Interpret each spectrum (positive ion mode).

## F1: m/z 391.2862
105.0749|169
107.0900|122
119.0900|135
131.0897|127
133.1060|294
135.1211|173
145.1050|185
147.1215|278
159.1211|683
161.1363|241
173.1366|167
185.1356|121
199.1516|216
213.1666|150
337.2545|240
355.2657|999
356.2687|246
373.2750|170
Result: The ion is C24H39O4+. A better scan would help confirm this. Some main peaks are unassigned, so the spectrum may be mixed. Elutes at 5.2 min.

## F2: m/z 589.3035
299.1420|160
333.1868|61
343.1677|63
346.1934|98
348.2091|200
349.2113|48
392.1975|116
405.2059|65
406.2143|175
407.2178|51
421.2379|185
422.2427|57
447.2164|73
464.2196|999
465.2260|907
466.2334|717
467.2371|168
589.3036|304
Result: Ion C33H41N4O6+, likely [M+H]+ of C33H40N4O6; structure open. Confidence 0.87. Elutes at 4.9 min.
Chance of each structure for C33H40N4O6 [M+H]+: CC=C1C(=CC2=NC(=Cc3[nH]c(CC4NC(=O)C(CC)=C4C)c(C)c3CCC(=O)O)C(CCC(=O)O)=C2C)NC(=O)C1C (in silico) 0.13; none of these 0.87
Fragment ions: 589.3036: C33H41N4O6+ (precursor); 466.2334: C26H32N3O5+; 465.2260: C28H33O6+; 464.2196: C26H30N3O5+; 447.2164: C28H31O5+; 406.2143: C24H28N3O3+; 392.1975: C23H26N3O3+; 348.2091: C22H26N3O+; 346.1934: C22H24N3O+; 343.1677: C19H23N2O4+; 333.1868: C23H25O2+; 299.1420: C17H19N2O3+

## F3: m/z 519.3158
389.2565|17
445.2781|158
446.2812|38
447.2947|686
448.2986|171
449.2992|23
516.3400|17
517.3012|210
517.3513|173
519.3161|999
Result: Ion C24H48NaO10+, likely [M+Na]+ of C24H48O10; structure open. A better scan would help confirm this. Confidence 0.77. Elutes at 5.3 min.
Chance of each structure for C24H48O10 [M+Na]+: CC(O)COC(C)COC(C)COC(C)COC(C)COC(C)COC(C)COCCC(=O)O 0.16; CC(O)COC(C)COC(C)COC(C)COC(C)COC(C)COC(C)COC(C)C(=O)O (in silico) 0.03; none of these 0.81

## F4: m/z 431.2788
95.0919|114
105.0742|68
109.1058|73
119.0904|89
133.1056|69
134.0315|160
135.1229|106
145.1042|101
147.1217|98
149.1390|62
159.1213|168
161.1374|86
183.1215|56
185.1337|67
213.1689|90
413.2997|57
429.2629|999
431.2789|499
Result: Best ion formula, uncertain: C24H40NaO5+. Elutes at 5.2 min.

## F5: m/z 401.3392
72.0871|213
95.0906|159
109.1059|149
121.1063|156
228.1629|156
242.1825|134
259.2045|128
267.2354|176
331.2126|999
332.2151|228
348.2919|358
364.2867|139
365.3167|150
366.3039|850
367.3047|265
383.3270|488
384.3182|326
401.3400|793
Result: Ion C22H45N2O4+, likely [M+H]+ of C22H44N2O4; structure open. Elutes at 4.7 min.

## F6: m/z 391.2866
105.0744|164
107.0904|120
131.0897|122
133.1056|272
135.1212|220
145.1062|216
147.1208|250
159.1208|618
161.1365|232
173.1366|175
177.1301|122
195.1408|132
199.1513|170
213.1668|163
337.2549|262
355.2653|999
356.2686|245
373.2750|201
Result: The ion is C24H39O4+. A better scan would help confirm this. Some main peaks are unassigned, so the spectrum may be mixed. Elutes at 5.2 min.

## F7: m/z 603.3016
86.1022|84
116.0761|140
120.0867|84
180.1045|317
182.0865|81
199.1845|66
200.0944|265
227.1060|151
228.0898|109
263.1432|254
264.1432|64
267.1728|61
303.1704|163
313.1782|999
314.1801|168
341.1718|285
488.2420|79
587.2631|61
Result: Best ion formula, uncertain: C30H43N4O9+. Confidence 0.53. Elutes at 4.6 min.
Fragment ions: 488.2420: C25H34N3O7+; 313.1782: C15H25N2O5+; 267.1728: C14H23N2O3+; 228.0898: C10H14NO5+; 200.0944: C9H14NO4+; 180.1045: C10H14NO2+

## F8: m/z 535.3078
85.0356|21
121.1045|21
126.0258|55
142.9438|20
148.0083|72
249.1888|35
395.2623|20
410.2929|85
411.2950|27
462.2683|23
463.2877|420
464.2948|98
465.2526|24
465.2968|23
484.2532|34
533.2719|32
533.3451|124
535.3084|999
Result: Ion C25H47N2O8S+, likely [M+H]+ of C25H46N2O8S; structure open. A better scan would help confirm this. Confidence 0.75. Elutes at 4.7 min.
Chance of each structure for C25H46N2O8S [M+H]+: C[N+](C)(C)CC(CC(=O)[O-])OC(=O)CCCCCCCC=CCCCCCC(=O)NCCS(=O)(=O)O (in silico) 0.16; none of these 0.84
Fragment ions: 535.3084: C25H47N2O8S+ (precursor); 465.2526: C22H41O8S+ (loss of C3H6N2); 463.2877: C22H43N2O6S+ (loss of C3H4O2); 148.0083: C4H6NO3S+

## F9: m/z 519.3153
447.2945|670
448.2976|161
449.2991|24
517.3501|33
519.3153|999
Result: Best ion formula, uncertain: C24H48NaO10+. This ion alone may not settle the call. Confidence 0.72. Elutes at 5.1 min.

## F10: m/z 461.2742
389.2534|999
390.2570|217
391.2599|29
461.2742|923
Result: Ion C21H42NaO9+, likely [M+Na]+ of C21H42O9; structure open. Confidence 0.78. Elutes at 4.8 min.
Chance of each structure for C21H42O9 [M+Na]+: CC(O)COC(C)COC(C)COC(C)COC(C)COC(C)COCCC(=O)O 0.24; CC(O)COC(C)COC(C)COC(C)COC(C)COC(C)COC(C)C(=O)O (in silico) 0.11; none of these 0.65

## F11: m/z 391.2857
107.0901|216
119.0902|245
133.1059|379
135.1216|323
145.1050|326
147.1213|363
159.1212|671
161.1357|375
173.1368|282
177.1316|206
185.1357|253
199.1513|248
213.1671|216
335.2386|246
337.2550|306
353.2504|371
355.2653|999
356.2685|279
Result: The ion is C24H39O4+. A better scan would help confirm this. Some main peaks are unassigned, so the spectrum may be mixed. Elutes at 5.1 min.

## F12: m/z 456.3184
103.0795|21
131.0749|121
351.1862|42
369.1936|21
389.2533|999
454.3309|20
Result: Ion C21H46NO9+, likely [M+NH4]+ of C21H42O9; structure open. A better scan would help confirm this. Confidence 0.72. Elutes at 4.8 min.

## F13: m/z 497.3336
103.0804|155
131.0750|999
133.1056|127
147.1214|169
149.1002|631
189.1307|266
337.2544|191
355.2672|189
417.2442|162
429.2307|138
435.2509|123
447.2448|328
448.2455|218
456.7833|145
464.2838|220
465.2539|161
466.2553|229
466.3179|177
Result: Best ion formula, uncertain: C24H49O10+. This ion alone may not settle the call. Some main peaks are unassigned, so the spectrum may be mixed. Elutes at 5.1 min.

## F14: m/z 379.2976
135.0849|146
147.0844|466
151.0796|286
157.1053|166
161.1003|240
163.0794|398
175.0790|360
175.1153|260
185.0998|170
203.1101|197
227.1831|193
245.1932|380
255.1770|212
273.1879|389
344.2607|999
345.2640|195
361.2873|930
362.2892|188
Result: Best ion formula, uncertain: C22H39N2O3+. Some main peaks are unassigned, so the spectrum may be mixed. Elutes at 5.0 min.

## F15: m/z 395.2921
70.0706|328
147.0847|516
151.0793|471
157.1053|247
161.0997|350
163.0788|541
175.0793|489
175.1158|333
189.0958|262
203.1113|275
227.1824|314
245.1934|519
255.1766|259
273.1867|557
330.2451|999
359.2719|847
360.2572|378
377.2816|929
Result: The ion is C22H39N2O4+. A better scan would help confirm this. Some main peaks are unassigned, so the spectrum may be mixed. Elutes at 5.0 min.

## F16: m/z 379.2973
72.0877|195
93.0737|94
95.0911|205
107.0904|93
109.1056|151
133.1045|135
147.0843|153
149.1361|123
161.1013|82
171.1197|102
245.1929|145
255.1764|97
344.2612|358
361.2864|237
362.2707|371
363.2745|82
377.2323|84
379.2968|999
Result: The ion is C22H39N2O3+. Elutes at 5.0 min.

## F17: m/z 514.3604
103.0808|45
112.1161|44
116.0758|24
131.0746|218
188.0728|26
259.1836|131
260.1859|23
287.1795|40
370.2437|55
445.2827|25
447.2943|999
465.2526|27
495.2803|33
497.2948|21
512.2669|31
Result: Best ion formula, uncertain: C24H52NO10+. A better scan would help confirm this. Confidence 0.74. Elutes at 5.2 min.
Fragment ions: 447.2943: C23H43O8+ (loss of CH9NO2); 370.2437: C16H36NO8+

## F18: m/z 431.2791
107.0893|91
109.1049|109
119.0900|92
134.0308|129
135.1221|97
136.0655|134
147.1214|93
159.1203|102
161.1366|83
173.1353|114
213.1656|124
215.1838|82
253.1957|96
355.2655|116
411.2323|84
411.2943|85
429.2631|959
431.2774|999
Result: Best ion formula, uncertain: C24H40NaO5+. Elutes at 5.2 min.

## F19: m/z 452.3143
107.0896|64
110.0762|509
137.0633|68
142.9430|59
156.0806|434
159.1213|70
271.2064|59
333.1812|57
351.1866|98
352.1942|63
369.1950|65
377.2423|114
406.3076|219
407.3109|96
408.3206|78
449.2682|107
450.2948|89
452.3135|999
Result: Best ion formula, uncertain: C24H42N3O5+. Elutes at 4.6 min.

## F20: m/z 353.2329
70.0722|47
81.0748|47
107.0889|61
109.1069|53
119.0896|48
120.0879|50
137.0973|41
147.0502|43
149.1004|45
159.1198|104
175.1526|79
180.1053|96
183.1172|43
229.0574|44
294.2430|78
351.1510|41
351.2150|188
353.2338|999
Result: The ion is C20H33O5+. A better scan would help confirm this. Elutes at 4.7 min.

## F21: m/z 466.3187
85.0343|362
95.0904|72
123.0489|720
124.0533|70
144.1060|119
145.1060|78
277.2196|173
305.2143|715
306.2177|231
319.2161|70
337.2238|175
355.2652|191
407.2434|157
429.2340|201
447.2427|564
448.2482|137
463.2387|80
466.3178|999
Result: Ion C26H44NO6+, likely [M+H]+ of C26H43NO6; structure open. Elutes at 5.3 min.

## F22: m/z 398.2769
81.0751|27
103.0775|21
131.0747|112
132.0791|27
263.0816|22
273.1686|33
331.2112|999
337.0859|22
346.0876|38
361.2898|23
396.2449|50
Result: Ion C18H40NO8+, likely [M+NH4]+ of C18H36O8; structure open. This ion alone may not settle the call. Confidence 0.78. Elutes at 4.5 min.
Fragment ions: 331.2112: C17H31O6+ (loss of CH9NO2)

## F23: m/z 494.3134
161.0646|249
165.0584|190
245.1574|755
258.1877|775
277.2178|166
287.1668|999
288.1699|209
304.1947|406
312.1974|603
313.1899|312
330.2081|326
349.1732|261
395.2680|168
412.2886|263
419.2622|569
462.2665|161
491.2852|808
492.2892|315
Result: Best ion formula, uncertain: C27H44NO7+. This spectrum alone may not be enough to confirm it. Confidence 0.75. Elutes at 4.7 min.
Fragment ions: 412.2886: C26H38NO3+ (loss of CH6O4); 330.2081: C20H28NO3+; 304.1947: C18H26NO3+; 287.1668: C18H23O3+; 277.2178: C18H29O2+; 258.1877: C17H24NO+; 245.1574: C16H21O2+

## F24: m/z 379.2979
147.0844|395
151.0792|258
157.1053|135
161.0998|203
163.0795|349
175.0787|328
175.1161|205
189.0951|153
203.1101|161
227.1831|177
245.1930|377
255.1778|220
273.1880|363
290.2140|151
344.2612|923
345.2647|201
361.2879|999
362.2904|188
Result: Best ion formula, uncertain: C22H39N2O3+. A better scan would help confirm this. Some main peaks are unassigned, so the spectrum may be mixed. Elutes at 5.0 min.

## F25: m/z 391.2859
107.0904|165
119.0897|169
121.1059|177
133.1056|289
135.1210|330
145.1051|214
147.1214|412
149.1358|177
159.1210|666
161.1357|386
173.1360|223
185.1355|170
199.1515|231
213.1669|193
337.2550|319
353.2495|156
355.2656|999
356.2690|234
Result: The ion is C24H39O4+. A better scan would help confirm this. Some main peaks are unassigned, so the spectrum may be mixed. Elutes at 5.0 min.

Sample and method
Organism or sample type: Mus musculus
MS platform: impact
Study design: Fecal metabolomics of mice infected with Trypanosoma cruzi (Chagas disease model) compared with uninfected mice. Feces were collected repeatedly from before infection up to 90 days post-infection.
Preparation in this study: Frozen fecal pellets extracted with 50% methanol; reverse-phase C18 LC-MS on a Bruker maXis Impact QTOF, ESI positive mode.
Run details: extract: 50% methanol; time: day 64 post-infection; health: healthy; treatment: uninfected control; latitude and longitude as deposited: 32.84 N, 117.26 W; material: feces; method: LC-MS C18 positive ESI, maXis Impact; infection phase: post
